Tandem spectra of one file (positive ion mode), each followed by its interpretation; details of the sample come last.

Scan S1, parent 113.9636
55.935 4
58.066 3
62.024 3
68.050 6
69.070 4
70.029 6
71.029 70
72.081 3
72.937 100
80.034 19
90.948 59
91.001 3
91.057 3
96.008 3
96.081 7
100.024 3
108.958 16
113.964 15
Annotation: Likely iron adduct ion: FeC2H4NO+. Observed at 1.6 min.

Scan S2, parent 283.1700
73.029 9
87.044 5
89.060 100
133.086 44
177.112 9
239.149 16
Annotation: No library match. Formula: undetermined. By mass alone: 89.060 C4H9O2+, 73.029 C3H5O2+. Often a marker: 89.060 (polyethylene glycol unit); isomers are possible. Observed at 1.6 min.

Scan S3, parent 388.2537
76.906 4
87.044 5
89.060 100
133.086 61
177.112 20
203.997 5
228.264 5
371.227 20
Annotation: Likely Octaethylene glycol, OCCOCCOCCOCCOCCOCCOCCOCCO (C16H34O9, [M+NH4]+). Class: Organooxygen compounds. Observed at 1.6 min.
Ranked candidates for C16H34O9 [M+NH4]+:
- 0.90 Octaethylene glycol, OCCOCCOCCOCCOCCOCCOCCOCCO
- 0.10 none of these
Peak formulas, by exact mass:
- 371.227 C16H35O9+ (loss of NH3)
- 177.112 C8H17O4+
- 133.086 C6H13O3+
- 89.060 C4H9O2+
- 87.044 C4H7O2+

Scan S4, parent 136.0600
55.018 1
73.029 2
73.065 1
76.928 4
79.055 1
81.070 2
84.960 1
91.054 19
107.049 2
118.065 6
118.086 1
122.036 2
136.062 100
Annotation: Best ion formula, uncertain: C4H10NO4+. Possibly formed in the source. Observed at 1.6 min.

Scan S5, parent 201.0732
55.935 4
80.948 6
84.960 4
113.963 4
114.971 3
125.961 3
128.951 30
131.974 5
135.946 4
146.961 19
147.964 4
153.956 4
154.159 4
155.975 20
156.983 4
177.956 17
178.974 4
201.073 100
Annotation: Likely inorganic or metal-containing ion. Observed at 1.7 min.

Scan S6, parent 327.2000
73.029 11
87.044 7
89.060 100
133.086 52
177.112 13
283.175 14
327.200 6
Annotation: Likely heptaethylene glycol, OCCOCCOCCOCCOCCOCCOCCO (C14H30O8, [M+H]+). Class: Organooxygen compounds. Observed at 1.6 min.
Ranked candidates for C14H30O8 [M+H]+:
- 0.74 heptaethylene glycol, OCCOCCOCCOCCOCCOCCOCCO
- 0.26 none of these
Peak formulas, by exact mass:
- 327.200 C14H31O8+ (precursor)
- 283.175 C12H27O7+ (loss of C2H4O)
- 177.112 C8H17O4+
- 133.086 C6H13O3+
- 89.060 C4H9O2+
- 87.044 C4H7O2+
- 73.029 C3H5O2+

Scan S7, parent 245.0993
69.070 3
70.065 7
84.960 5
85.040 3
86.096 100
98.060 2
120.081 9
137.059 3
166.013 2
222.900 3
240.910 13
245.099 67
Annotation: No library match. Formula: undetermined. By mass alone: 120.081 C8H10N+, 86.096 C5H12N+, 70.065 C4H8N+. Often a marker: 86.096 (leucine or isoleucine immonium); isomers are possible. Observed at 1.7 min.

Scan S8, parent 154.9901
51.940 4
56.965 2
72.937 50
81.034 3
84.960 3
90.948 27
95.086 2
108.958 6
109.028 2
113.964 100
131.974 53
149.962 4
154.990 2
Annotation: Likely inorganic or metal-containing ion. Observed at 1.6 min.

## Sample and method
Source given for the study: environmental samples
Acquired on: Q Exactive
Preparation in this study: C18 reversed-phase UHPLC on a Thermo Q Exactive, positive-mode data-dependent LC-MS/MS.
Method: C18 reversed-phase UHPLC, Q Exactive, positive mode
Dataset: EMP 500 Metabolomics
Repository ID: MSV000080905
